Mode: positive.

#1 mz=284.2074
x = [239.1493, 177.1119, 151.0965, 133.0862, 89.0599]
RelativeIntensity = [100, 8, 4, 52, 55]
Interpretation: Tentatively 3,6,9,12,15-Pentaoxaheptadecan-1-ol, CCOCCOCCOCCOCCOCCO (C12H26O6, [M+NH4]+). Likely class: Organooxygen compounds. It comes off at 58 s.
Annotated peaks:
- 239.1493 = C10H23O6+ (C2H7N lost)
- 151.0965 = C6H15O4+ (C6H15NO2 lost)
- 133.0862 = C6H13O3+ (C6H17NO3 lost)
- 89.0599 = C4H9O2+ (C8H21NO4 lost)
Candidates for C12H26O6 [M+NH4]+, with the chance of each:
- 3,6,9,12,15-Pentaoxaheptadecan-1-ol, CCOCCOCCOCCOCCOCCO 0.54
- something else 0.46

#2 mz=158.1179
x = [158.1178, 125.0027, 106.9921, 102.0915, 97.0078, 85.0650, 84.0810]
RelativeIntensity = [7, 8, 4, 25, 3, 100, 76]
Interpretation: Tentatively N-(4-oxopentyl)propanamide, CCC(=O)NCCCC(C)=O (C8H15NO2, [M+H]+). It comes off at 59 s.
Annotated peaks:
- 158.1178 = C8H16NO2+ precursor
- 102.0915 = C5H12NO+ (C3H4O lost)
- 85.0650 = C5H9O+ (C3H7NO lost)
- 84.0810 = C5H10N+ (C3H6O2 lost)
Candidates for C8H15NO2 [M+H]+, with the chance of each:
- N-(4-oxopentyl)propanamide, CCC(=O)NCCCC(C)=O 0.70
- something else 0.30

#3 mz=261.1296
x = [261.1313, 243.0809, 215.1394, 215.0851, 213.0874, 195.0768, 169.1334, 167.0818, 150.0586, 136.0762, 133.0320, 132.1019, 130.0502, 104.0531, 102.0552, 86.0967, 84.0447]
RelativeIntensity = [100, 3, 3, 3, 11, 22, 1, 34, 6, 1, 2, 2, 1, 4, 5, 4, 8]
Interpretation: No confident match or formula. It comes off at 59 s.

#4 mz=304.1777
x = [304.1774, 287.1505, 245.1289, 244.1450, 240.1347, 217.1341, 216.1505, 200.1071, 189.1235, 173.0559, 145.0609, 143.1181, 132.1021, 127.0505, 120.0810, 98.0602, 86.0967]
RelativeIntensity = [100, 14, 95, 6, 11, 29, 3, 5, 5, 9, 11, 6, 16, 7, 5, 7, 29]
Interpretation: Likely N=C(N)NCCCC1NC(=O)C(Cc2ccccc2)NC1=O or a close isomer (C15H21N5O2, [M+H]+). Likely class: Carboxylic acids and derivatives. It comes off at 59 s.
Annotated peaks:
- 304.1774 = C15H22N5O2+ precursor
- 287.1505 = C15H19N4O2+ (NH3 lost)
- 245.1289 = C14H17N2O2+ (CH5N3 lost)
- 244.1450 = C14H18N3O+ (CH4N2O lost)
- 217.1341 = C13H17N2O+ (C2H5N3O lost)
- 200.1071 = C13H14NO+ (C2H8N4O lost)
- 143.1181 = C7H15N2O+ (C8H7N3O lost)
- 132.1021 = C6H14NO2+ (C9H8N4 lost)
- 127.0505 = C5H7N2O2+ (C10H15N3 lost)
- 120.0810 = C8H10N+ (C7H12N4O2 lost)
- 98.0602 = C5H8NO+
- 86.0967 = C5H12N+
Candidates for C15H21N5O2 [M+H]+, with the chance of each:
- N=C(N)NCCCC1NC(=O)C(Cc2ccccc2)NC1=O 0.72
- something else 0.28

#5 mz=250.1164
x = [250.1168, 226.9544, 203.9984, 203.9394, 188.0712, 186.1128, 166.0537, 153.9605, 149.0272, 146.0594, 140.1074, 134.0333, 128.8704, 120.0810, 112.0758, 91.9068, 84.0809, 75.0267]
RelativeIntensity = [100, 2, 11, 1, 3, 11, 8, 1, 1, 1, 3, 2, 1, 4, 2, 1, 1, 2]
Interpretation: Ion formula C10H17N3NaO3+; adduct and structure open. Another ion of the same compound would help confirm this. It comes off at 61 s.

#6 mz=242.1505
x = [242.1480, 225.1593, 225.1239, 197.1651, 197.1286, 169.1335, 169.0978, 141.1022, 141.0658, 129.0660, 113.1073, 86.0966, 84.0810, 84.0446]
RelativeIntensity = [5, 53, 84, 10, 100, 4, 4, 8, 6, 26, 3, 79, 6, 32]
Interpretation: [M+H]+ of C11H19N3O3; a weak lead is CC(C)CC1NC(=O)C(CCC(N)=O)NC1=O or something close to it. Likely class: Carboxylic acids and derivatives. It comes off at 63 s.
Annotated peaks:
- 242.1480 = C11H20N3O3+ precursor
- 225.1239 = C11H17N2O3+ (NH3 lost)
- 197.1286 = C10H17N2O2+ (CH3NO lost)
- 141.1022 = C7H13N2O+ (C4H7NO2 lost)
- 141.0658 = C6H9N2O2+ (C5H11NO lost)
- 129.0660 = C5H9N2O2+ (C6H11NO lost)
- 86.0966 = C5H12N+ (C6H8N2O3 lost)
- 84.0810 = C5H10N+ (C6H10N2O3 lost)
- 84.0446 = C4H6NO+ (C7H14N2O2 lost)
Candidates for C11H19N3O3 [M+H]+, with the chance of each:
- CC(C)CC1NC(=O)C(CCC(N)=O)NC1=O 0.62
- 3-(5-butan-2-yl-3,6-dioxopiperazin-2-yl)propanamide, CCC(C)C1NC(=O)C(CCC(N)=O)NC1=O (in silico) 0.03
- something else 0.35

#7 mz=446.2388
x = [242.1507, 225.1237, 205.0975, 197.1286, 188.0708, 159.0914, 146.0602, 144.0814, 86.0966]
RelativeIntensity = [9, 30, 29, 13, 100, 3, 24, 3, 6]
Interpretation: Likely formula C22H31N5O5 ([M+H]+, ion C22H32N5O5+). It comes off at 64 s.
Annotated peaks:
- 242.1507 = C11H20N3O3+
- 225.1237 = C11H17N2O3+
- 205.0975 = C11H13N2O2+
- 197.1286 = C10H17N2O2+
- 188.0708 = C11H10NO2+
- 146.0602 = C9H8NO+
- 86.0966 = C5H12N+
Candidates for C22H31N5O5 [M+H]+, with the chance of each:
- CC(C)CC(NC(=O)C(N)CCC(N)=O)C(=O)NC(Cc1c[nH]c2ccccc12)C(=O)O 0.25
- CCC(C)C(NC(=O)C(N)CCC(N)=O)C(=O)NC(Cc1c[nH]c2ccccc12)C(=O)O 0.06
- CC(C)CC(N)C(=O)NC(CCC(N)=O)C(=O)NC(Cc1c[nH]c2ccccc12)C(=O)O 0.05
- something else 0.64

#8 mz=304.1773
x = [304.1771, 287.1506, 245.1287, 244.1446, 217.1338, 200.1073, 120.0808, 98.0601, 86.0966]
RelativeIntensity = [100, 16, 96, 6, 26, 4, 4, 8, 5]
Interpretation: Likely N=C(N)NCCCC1NC(=O)C(Cc2ccccc2)NC1=O or a close isomer (C15H21N5O2, [M+H]+). Likely class: Carboxylic acids and derivatives. It comes off at 65 s.
Annotated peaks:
- 304.1771 = C15H22N5O2+ precursor
- 287.1506 = C15H19N4O2+ (NH3 lost)
- 245.1287 = C14H17N2O2+ (CH5N3 lost)
- 244.1446 = C14H18N3O+ (CH4N2O lost)
- 217.1338 = C13H17N2O+ (C2H5N3O lost)
- 200.1073 = C13H14NO+ (C2H8N4O lost)
- 120.0808 = C8H10N+ (C7H12N4O2 lost)
- 98.0601 = C5H8NO+
- 86.0966 = C5H12N+
Candidates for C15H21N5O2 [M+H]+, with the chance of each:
- N=C(N)NCCCC1NC(=O)C(Cc2ccccc2)NC1=O 0.75
- something else 0.25

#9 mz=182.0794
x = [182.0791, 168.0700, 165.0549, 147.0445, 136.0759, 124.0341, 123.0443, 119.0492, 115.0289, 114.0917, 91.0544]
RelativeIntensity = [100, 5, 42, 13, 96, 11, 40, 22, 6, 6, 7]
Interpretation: Tentative composition C7H13NNaO3+. A better scan would help confirm this. It comes off at 65 s.

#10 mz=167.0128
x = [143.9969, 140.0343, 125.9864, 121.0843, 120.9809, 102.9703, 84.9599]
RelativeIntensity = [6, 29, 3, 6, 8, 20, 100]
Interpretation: Reads as calcium adduct ion (CaC5H7N2O2+). It comes off at 67 s.

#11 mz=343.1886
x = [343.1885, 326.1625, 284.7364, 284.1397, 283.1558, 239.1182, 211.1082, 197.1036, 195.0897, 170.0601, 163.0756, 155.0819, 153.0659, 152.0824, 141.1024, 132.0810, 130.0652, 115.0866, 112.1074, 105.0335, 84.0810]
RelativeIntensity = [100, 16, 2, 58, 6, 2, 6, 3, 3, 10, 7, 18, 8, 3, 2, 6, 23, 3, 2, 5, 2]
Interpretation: [M+H]+ of C17H22N6O2; a weak lead is NC(N)=NCCCC1NC(=O)C(Cc2c[nH]c3ccccc23)NC1=O or something close to it. It comes off at 68 s.
Annotated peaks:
- 343.1885 = C17H23N6O2+ precursor
- 326.1625 = C17H20N5O2+ (NH3 lost)
- 284.1397 = C16H18N3O2+ (CH5N3 lost)
- 283.1558 = C16H19N4O+ (CH4N2O lost)
- 197.1036 = C8H13N4O2+ (C9H10N2 lost)
- 170.0601 = C11H8NO+ (C6H15N5O lost)
- 163.0756 = C10H11O2+ (C7H12N6 lost)
- 155.0819 = C7H11N2O2+ (C10H12N4 lost)
- 153.0659 = C7H9N2O2+ (C10H14N4 lost)
- 152.0824 = C7H10N3O+ (C10H13N3O lost)
- 132.0810 = C9H10N+
- 130.0652 = C9H8N+
- 115.0866 = C5H11N2O+
- 105.0335 = C7H5O+
Candidates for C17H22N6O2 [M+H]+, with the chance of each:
- NC(N)=NCCCC1NC(=O)C(Cc2c[nH]c3ccccc23)NC1=O 0.55
- something else 0.45

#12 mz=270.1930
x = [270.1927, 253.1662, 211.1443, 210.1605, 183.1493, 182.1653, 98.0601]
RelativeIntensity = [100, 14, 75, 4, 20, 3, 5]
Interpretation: [M+H]+ of C12H23N5O2; a weak lead is cyclo(L-Leu-Arg), CC(C)CC1NC(=O)C(CCCNC(=N)N)NC1=O or something close to it. It comes off at 69 s.
Annotated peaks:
- 270.1927 = C12H24N5O2+ precursor
- 253.1662 = C12H21N4O2+ (NH3 lost)
- 211.1443 = C11H19N2O2+ (CH5N3 lost)
- 210.1605 = C11H20N3O+ (CH4N2O lost)
- 183.1493 = C10H19N2O+ (C2H5N3O lost)
- 98.0601 = C5H8NO+ (C7H16N4O lost)
Candidates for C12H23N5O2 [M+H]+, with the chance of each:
- cyclo(L-Leu-Arg), CC(C)CC1NC(=O)C(CCCNC(=N)N)NC1=O 0.36
- CCC(C)C1NC(=O)C(CCCNC(=N)N)NC1=O (in silico) 0.08
- something else 0.56

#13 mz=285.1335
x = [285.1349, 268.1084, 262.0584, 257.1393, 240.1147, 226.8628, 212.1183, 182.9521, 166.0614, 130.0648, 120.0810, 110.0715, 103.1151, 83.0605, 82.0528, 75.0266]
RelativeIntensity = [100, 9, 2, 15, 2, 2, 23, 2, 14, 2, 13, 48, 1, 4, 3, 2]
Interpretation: Likely CYCLO(-HIS-PHE), O=C1NC(Cc2cnc[nH]2)C(=O)NC1Cc1ccccc1 or a close isomer (C15H16N4O2, [M+H]+). It comes off at 70 s.
Annotated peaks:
- 285.1349 = C15H17N4O2+ precursor
- 268.1084 = C15H14N3O2+ (NH3 lost)
- 257.1393 = C14H17N4O+ (CO lost)
- 212.1183 = C13H14N3+ (C2H3NO2 lost)
- 166.0614 = C7H8N3O2+ (C8H9N lost)
- 130.0648 = C9H8N+ (C6H9N3O2 lost)
- 120.0810 = C8H10N+ (C7H7N3O2 lost)
- 110.0715 = C5H8N3+ (C10H9NO2 lost)
- 83.0605 = C4H7N2+
Candidates, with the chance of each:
- CYCLO(-HIS-PHE), O=C1NC(Cc2cnc[nH]2)C(=O)NC1Cc1ccccc1 as [M+H]+ 0.71
- Phe-his, NC(Cc1ccccc1)C(=O)NC(Cc1cnc[nH]1)C(=O)O as [M+H-H2O]+ 0.09
- something else 0.20

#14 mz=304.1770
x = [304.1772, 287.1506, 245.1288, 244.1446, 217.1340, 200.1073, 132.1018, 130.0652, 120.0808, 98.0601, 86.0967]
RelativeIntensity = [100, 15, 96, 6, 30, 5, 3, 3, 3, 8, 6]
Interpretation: Likely N=C(N)NCCCC1NC(=O)C(Cc2ccccc2)NC1=O or a close isomer (C15H21N5O2, [M+H]+). Likely class: Carboxylic acids and derivatives. It comes off at 70 s.
Annotated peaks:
- 304.1772 = C15H22N5O2+ precursor
- 287.1506 = C15H19N4O2+ (NH3 lost)
- 245.1288 = C14H17N2O2+ (CH5N3 lost)
- 244.1446 = C14H18N3O+ (CH4N2O lost)
- 217.1340 = C13H17N2O+ (C2H5N3O lost)
- 200.1073 = C13H14NO+ (C2H8N4O lost)
- 98.0601 = C5H8NO+
- 86.0967 = C5H12N+
Candidates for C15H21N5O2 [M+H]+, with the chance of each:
- N=C(N)NCCCC1NC(=O)C(Cc2ccccc2)NC1=O 0.74
- something else 0.26

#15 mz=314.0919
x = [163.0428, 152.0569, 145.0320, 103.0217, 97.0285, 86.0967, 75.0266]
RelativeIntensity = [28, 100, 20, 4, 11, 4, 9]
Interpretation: Likely CSCC1OC(n2cnc3c(=O)[nH]c(N)nc32)C(O)C1O (C11H15N5O4S, [M+H]+). Likely class: 5'-deoxyribonucleosides. It comes off at 71 s.
Annotated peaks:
- 163.0428 = C6H11O3S+ from *C1OC(CSC)C(O)C1O
- 152.0569 = C5H6N5O+ protonated guanine
- 145.0320 = C6H9O2S+ (C5H7N5O2 lost)
- 97.0285 = C5H5O2+
- 75.0266 = C3H7S+
Candidates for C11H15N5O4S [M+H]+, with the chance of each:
- CSCC1OC(n2cnc3c(=O)[nH]c(N)nc32)C(O)C1O 0.75
- something else 0.25

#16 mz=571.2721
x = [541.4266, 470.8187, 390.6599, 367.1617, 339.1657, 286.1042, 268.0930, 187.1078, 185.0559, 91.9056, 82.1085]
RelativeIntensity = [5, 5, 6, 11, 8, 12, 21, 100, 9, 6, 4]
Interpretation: Likely formula C24H38N6O10 ([M+H]+, ion C24H39N6O10+). It comes off at 72 s.
Annotated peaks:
- 286.1042 = C11H16N3O6+
- 268.0930 = C11H14N3O5+
- 187.1078 = C8H15N2O3+
- 185.0559 = C7H9N2O4+

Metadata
Species: Bacillus subtilis
Acquired on: Q Exactive
Project: Bacillus-Fungus interaction IV
Repository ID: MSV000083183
